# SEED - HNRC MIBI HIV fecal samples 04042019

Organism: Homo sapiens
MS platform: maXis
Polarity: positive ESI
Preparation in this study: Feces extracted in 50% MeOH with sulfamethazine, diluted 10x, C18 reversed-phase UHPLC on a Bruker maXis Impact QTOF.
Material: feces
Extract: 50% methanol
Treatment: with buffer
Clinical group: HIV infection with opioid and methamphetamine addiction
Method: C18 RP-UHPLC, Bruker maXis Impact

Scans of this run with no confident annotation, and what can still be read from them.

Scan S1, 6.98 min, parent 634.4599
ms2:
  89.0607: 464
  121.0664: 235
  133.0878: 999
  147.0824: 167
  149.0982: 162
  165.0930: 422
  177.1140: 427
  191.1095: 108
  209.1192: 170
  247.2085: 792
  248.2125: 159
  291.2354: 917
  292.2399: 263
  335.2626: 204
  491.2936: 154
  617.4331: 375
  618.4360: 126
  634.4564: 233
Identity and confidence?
Mass differences fit NH3 to 617.4331. Small ions: 121.0664 C8H9O+, 89.0607 C4H9O2+.

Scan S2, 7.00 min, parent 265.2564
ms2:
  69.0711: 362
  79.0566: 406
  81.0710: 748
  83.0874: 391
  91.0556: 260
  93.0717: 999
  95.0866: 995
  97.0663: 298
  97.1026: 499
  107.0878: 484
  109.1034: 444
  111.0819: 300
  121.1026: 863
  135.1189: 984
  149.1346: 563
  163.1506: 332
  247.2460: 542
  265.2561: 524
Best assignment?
Mass differences fit H2O to 247.2460.

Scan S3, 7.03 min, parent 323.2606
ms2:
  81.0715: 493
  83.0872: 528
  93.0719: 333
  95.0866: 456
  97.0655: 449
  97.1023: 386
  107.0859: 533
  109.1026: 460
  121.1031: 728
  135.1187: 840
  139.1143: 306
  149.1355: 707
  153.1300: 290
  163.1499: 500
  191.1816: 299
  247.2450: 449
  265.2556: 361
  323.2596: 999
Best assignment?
Composition C20H35O3+; not identified further. A better scan would help confirm this. Much of the strong signal is not assigned to this ion.

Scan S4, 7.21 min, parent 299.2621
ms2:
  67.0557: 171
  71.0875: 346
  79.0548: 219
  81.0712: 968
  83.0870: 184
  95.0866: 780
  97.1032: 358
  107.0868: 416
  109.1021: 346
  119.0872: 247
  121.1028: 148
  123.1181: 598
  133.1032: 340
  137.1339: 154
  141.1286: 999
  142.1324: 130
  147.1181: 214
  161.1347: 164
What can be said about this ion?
Small ions: 137.1339 C10H17+, 95.0866 C7H11+, 83.0870 C6H11+, 81.0712 C6H9+, 79.0548 C6H7+, 67.0557 C5H7+.

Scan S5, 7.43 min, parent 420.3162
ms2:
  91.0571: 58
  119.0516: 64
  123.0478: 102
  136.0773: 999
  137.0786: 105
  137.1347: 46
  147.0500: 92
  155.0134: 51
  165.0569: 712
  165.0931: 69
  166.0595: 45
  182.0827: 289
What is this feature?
Small ions: 136.0773 C8H10NO+. Candidate ion formulas, none certain: C22H46NO4S+ (score 0.16, explains 72%).

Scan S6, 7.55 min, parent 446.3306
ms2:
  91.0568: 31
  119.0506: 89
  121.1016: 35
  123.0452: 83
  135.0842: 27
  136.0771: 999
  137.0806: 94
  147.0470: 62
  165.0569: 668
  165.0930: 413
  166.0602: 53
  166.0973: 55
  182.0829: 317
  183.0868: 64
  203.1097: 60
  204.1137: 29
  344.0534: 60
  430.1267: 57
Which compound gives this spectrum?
Best ion formula, uncertain: C27H44NO4+. Likely class: Carboxylic acids and derivatives. A better scan would help confirm this. Estimated probability 0.80.
Annotated peaks: m/z 182.0829 C9H12NO3+; m/z 136.0771 C8H10NO+; m/z 123.0452 C7H7O2+; m/z 119.0506 C8H7O+

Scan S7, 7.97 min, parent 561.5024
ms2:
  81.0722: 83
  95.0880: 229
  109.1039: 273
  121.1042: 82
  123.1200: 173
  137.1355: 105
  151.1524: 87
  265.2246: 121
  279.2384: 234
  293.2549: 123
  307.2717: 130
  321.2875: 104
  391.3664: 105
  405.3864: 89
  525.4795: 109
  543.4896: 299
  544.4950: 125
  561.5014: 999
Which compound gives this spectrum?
Mass differences fit H2O to 543.4896, 2 H2O to 525.4795.

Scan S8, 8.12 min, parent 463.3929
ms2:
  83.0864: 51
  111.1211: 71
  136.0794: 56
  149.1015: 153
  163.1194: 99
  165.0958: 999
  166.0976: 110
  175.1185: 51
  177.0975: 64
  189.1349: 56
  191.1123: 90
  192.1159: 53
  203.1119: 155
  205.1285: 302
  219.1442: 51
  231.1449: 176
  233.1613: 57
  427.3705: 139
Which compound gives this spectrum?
Mass differences fit 2 H2O to 427.3705. Small ions: 83.0864 C6H11+.

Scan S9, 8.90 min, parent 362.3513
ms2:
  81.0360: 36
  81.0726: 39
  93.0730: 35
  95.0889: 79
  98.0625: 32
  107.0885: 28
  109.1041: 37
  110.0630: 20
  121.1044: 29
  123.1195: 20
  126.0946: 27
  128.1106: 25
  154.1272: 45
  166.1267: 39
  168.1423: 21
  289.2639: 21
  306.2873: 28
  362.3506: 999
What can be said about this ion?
Mass differences fit C4H8 to 306.2873.

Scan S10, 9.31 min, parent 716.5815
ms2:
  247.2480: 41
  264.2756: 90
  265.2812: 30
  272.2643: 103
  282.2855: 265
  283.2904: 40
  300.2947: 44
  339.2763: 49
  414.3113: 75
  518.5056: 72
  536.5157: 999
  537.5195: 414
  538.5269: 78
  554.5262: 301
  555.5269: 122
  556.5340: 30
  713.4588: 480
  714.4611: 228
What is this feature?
Mass differences fit C6H10O5 to 554.5262, C6H12O6 to 536.5157.

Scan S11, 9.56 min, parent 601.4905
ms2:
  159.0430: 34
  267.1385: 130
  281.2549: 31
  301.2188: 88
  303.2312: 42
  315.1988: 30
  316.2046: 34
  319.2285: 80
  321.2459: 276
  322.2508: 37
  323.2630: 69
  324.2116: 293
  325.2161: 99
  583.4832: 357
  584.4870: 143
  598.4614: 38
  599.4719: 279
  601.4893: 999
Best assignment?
Mass differences fit H2O to 583.4832. Candidate ion formulas, none certain: C32H65N4O6+ (score 0.10, explains 94%).

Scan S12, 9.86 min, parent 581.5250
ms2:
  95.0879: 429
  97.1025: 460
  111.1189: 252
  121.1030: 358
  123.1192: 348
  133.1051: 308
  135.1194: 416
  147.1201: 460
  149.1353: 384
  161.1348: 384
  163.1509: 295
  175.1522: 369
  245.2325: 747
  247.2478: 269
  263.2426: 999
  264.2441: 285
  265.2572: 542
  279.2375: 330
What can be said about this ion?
Small ions: 97.1025 C7H13+.

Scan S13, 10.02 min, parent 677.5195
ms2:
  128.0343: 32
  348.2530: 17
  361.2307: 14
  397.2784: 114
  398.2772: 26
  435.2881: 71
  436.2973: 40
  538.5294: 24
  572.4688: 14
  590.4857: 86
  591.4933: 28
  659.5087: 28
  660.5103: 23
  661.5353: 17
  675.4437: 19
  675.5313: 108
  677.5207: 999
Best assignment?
Mass differences fit H2O to 659.5087. Small ions: 128.0343 C5H6NO3+.

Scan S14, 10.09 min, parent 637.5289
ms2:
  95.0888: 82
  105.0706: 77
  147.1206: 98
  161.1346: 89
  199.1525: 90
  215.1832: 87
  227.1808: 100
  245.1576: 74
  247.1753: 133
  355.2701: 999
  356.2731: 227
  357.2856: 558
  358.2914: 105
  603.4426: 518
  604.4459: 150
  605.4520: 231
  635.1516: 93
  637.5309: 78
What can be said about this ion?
Small ions: 105.0706 C8H9+.

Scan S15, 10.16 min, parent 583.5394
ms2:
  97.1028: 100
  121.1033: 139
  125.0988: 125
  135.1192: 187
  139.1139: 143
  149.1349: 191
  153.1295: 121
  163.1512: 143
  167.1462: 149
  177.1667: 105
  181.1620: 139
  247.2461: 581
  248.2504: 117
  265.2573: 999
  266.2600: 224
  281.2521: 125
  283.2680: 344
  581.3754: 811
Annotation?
Small ions: 97.1028 C7H13+.
